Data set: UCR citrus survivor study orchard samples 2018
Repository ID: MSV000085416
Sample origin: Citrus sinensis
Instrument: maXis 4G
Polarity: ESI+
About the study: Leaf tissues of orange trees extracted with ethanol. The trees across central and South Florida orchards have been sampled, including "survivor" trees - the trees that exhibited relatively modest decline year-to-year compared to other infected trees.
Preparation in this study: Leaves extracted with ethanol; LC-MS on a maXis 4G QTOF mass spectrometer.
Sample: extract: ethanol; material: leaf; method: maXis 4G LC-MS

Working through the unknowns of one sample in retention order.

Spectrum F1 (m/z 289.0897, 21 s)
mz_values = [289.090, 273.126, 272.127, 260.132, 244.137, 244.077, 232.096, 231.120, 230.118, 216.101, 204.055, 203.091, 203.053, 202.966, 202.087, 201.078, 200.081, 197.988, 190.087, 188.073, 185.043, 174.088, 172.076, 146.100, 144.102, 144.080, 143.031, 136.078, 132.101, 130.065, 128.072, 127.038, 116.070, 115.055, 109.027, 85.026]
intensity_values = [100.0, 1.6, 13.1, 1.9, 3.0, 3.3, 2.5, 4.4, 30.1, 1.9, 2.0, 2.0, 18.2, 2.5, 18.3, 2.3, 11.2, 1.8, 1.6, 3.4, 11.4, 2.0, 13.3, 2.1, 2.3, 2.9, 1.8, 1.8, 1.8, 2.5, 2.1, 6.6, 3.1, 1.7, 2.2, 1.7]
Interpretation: Ion formula C10H18NaO8+; adduct and structure open.

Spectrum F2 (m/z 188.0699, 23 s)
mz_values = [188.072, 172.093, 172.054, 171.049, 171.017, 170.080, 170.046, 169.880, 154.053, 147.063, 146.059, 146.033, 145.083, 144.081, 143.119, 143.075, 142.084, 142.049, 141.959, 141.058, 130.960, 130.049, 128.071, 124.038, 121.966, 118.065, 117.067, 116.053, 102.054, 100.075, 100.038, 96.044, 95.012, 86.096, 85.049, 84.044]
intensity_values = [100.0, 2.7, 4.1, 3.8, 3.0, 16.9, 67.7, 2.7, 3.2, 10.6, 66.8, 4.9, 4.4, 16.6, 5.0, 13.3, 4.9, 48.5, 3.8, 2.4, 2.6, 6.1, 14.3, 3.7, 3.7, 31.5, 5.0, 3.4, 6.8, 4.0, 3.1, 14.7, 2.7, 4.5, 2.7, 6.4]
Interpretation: Ion formula C11H10NO2+; adduct and structure open.

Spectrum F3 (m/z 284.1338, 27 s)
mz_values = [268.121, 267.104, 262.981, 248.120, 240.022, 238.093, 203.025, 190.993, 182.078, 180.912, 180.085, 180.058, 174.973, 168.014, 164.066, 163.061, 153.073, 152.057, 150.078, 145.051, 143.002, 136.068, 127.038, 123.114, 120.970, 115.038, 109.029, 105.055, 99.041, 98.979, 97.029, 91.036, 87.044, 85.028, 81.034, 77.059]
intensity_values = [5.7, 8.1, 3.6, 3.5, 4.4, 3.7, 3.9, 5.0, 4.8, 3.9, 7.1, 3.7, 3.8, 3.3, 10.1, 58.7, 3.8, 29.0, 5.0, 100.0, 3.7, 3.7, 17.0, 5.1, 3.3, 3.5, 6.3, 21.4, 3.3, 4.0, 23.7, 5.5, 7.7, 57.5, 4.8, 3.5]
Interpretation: Best ion formula, uncertain: C10H22NO8+. Another ion of the same compound would help confirm this.

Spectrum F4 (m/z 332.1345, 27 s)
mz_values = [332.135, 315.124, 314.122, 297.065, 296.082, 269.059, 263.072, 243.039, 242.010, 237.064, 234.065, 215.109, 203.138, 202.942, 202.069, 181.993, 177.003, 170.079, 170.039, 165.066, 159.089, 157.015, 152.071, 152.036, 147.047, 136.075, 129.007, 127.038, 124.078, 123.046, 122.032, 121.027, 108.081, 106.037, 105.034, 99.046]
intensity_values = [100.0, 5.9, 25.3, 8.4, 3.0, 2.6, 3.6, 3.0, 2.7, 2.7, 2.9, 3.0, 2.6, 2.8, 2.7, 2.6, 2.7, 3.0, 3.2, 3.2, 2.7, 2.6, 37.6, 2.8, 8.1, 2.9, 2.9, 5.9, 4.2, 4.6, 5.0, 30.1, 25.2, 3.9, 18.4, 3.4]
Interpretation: Ion formula C14H22NO8+; adduct and structure open. This scan alone may not settle the call.

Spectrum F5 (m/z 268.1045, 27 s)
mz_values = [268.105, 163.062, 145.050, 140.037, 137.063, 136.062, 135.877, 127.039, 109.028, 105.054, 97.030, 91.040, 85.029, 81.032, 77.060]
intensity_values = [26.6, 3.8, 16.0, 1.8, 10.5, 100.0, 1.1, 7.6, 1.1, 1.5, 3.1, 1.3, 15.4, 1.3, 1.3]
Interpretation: [M+H]+ of C10H13N5O4; best candidate, uncertain: Adenosine, Nc1ncnc2c1ncn2C1OC(CO)C(O)C1O. Confidence 0.52.
Peak formulas, by exact mass: 268.105: C10H14N5O4+ (precursor) | 136.062: C5H6N5+ | 127.039: C6H7O3+ | 85.029: C4H5O2+
Candidates for C10H13N5O4 [M+H]+, with the chance of each: Adenosine, Nc1ncnc2c1ncn2C1OC(CO)C(O)C1O (52%) | other (48%)

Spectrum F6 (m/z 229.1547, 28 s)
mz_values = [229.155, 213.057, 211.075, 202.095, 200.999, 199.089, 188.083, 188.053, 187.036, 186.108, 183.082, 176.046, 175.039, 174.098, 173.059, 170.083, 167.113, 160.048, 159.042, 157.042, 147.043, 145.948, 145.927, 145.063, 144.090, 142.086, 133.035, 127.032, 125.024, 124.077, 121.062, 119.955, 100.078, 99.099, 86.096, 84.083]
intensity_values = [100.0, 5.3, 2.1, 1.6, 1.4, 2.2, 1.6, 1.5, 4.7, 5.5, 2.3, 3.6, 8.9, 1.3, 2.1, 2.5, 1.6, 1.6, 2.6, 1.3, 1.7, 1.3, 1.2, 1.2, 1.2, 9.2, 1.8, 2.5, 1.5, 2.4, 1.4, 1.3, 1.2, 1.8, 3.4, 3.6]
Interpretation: Best ion formula, uncertain: C11H21N2O3+. The call may need more than this one scan.

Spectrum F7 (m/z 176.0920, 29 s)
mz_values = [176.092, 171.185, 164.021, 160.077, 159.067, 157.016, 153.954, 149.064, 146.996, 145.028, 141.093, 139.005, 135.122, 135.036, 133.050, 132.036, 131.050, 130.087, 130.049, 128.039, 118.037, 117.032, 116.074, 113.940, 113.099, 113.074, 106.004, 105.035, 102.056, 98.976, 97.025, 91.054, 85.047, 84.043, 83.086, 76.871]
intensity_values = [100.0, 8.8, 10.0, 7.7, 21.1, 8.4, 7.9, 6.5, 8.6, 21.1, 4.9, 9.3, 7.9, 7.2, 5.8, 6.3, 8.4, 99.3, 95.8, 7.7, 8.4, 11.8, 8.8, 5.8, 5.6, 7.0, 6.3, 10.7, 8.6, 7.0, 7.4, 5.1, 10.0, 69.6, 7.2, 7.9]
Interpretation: [M+H]+ of C7H13NO4; best candidate, uncertain: Poly(gamma-ethyl L-glutamate), CCOC(=O)CCC(N)C(=O)O. Likely class: Carboxylic acids and derivatives. This scan alone may not settle the call. Confidence 0.63.
Peak formulas, by exact mass: 176.092: C7H14NO4+ (precursor) | 133.050: C5H9O4+ (C2H5N lost) | 130.087: C6H12NO2+ (CH2O2 lost) | 130.049: C5H8NO3+ (C2H6O lost) | 83.086: C6H11+ (CH3NO4 lost)
Candidates for C7H13NO4 [M+H]+, with the chance of each: Poly(gamma-ethyl L-glutamate), CCOC(=O)CCC(N)C(=O)O (63%) | other (37%)

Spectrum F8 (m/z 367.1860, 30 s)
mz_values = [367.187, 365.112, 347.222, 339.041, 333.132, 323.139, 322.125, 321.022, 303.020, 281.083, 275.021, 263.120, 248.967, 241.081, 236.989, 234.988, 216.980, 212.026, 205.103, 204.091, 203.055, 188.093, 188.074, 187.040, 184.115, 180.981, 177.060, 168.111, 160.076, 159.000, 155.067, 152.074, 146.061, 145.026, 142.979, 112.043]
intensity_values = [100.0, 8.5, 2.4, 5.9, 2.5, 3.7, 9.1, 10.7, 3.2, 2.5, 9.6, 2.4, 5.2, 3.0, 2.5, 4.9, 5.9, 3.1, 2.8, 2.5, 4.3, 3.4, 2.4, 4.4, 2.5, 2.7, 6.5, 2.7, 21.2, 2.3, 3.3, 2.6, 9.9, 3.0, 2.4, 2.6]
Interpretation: Best ion formula, uncertain: C18H27N2O6+. This scan alone may not settle the call.

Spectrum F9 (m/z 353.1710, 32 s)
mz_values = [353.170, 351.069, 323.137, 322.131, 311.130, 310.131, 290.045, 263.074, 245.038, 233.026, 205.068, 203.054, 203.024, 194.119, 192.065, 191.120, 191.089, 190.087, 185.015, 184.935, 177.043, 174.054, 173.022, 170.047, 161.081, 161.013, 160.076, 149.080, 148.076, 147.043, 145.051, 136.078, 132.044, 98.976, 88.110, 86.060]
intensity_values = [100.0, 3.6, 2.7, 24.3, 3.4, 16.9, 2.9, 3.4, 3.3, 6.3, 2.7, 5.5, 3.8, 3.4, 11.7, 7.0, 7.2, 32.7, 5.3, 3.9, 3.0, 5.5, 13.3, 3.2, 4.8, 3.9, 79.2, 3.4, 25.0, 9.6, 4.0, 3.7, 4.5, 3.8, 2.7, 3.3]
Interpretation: Best ion formula, uncertain: C17H25N2O6+. Confidence 0.84.
Peak formulas, by exact mass: 353.170: C17H25N2O6+ (precursor) | 203.054: C8H11O6+ | 192.065: C10H10NO3+ | 190.087: C11H12NO2+ | 174.054: C10H8NO2+ | 160.076: C10H10NO+ | 148.076: C9H10NO+ | 145.051: C6H9O4+ | 132.044: C8H6NO+ | 86.060: C4H8NO+

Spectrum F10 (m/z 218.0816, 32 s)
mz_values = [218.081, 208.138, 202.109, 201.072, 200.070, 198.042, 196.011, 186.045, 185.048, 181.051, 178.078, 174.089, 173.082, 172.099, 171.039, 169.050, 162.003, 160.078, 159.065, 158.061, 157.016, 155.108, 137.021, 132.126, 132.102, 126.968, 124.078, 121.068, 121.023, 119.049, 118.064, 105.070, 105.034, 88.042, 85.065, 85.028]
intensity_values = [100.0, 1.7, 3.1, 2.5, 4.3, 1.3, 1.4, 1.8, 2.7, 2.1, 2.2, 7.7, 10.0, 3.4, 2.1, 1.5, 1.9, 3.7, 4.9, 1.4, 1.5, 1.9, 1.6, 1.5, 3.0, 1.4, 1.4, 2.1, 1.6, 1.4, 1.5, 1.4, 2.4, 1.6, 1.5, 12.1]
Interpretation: C12H12NO3+; most likely C12H11NO3 as [M+H]+. No structure assigned.

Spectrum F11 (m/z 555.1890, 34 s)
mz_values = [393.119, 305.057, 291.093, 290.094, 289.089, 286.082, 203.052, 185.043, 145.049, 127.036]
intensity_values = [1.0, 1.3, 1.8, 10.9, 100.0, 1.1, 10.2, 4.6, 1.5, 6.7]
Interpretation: Best ion formula, uncertain: C20H36NaO16+. Confidence 0.78.
Peak formulas, by exact mass: 289.089: C10H18NaO8+

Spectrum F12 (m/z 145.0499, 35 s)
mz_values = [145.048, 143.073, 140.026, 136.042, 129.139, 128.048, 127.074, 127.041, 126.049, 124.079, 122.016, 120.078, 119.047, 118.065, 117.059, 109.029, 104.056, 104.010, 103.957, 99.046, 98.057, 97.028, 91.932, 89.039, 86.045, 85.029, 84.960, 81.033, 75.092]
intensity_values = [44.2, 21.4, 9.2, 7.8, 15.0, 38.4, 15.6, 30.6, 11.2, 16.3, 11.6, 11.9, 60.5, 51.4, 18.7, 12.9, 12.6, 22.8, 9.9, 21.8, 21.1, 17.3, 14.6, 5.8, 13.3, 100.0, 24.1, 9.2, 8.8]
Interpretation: Ion formula C6H9O4+; adduct and structure open. May be an in-source fragment.

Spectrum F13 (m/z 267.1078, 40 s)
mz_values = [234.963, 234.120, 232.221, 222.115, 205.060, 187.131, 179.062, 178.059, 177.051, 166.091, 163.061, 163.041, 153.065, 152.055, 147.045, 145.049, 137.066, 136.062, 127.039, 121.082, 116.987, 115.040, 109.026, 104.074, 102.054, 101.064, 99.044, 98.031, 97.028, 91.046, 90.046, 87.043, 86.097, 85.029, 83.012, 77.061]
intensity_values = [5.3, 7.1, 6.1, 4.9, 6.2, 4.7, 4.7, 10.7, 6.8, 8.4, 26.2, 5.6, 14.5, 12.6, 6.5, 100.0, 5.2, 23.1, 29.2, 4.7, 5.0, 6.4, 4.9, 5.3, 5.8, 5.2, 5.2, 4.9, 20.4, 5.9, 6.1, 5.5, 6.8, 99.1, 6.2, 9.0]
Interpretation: Best ion formula, uncertain: C10H19O8+. Confidence 0.57.
Peak formulas, by exact mass: 163.061: C6H11O5+ | 147.045: C9H7O2+ | 145.049: C6H9O4+ | 127.039: C6H7O3+ | 115.040: C5H7O3+ | 99.044: C5H7O2+ | 97.028: C5H5O2+ | 85.029: C4H5O2+ | 83.012: C4H3O2+ | 77.061: C3H9O2+

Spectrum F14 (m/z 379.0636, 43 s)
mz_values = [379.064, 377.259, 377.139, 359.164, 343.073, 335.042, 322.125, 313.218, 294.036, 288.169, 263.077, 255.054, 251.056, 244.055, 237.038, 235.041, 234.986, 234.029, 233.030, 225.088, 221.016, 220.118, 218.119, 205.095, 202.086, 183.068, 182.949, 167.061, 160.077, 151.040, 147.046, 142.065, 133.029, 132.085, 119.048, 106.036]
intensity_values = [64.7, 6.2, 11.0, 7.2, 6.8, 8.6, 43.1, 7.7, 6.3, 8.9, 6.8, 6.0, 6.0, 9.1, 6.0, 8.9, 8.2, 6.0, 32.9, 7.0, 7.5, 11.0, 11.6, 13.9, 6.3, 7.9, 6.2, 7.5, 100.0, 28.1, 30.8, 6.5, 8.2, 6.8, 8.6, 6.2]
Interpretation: Best ion formula, uncertain: C15H21Cl2N2O3S+. This scan alone may not settle the call. Confidence 0.72.
Peak formulas, by exact mass: 379.064: C15H21Cl2N2O3S+ (precursor) | 255.054: C10H17Cl2O3+ | 244.055: C11H15ClNOS+ | 235.041: C9H13Cl2N2O+ | 234.986: C8H9Cl2N2S+ | 202.086: C12H12NO2+ | 183.068: C9H12ClN2+ | 160.077: C10H10NO+ | 151.040: C8H7O3+ | 142.065: C10H8N+ | 133.029: C8H5O2+ | 119.048: C8H7O+
Candidates for C15H20Cl2N2O3S [M+H]+, with the chance of each: CCN(CC)C(=O)CSCC(=O)Nc1cc(OC)c(Cl)cc1Cl (30%) | other (70%)

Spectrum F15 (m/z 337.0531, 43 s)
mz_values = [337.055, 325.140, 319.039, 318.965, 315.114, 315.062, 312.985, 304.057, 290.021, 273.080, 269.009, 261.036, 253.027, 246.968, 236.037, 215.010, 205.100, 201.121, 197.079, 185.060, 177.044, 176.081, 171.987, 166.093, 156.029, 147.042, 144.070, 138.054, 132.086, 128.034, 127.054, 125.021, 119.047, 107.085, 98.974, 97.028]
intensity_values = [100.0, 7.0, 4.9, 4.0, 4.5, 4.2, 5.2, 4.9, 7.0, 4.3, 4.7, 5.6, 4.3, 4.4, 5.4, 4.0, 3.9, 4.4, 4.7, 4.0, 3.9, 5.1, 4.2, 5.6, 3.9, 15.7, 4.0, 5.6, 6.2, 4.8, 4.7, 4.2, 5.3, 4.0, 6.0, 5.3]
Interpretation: Best ion formula, uncertain: C13H14NaO9+. Another ion of the same compound would help confirm this.

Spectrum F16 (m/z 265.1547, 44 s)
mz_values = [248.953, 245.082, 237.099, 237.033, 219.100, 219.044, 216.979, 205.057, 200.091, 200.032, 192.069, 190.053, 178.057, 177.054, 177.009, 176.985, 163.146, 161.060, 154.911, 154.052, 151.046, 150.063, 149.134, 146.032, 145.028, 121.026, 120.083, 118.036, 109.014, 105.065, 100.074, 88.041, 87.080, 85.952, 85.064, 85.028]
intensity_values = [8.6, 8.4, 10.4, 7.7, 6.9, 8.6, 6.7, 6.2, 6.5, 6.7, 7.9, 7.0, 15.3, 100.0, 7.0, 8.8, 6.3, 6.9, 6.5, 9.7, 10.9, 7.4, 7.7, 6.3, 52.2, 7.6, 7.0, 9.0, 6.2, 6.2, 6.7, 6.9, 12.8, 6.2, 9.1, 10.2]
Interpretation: Best ion formula, uncertain: C14H21N2O3+.
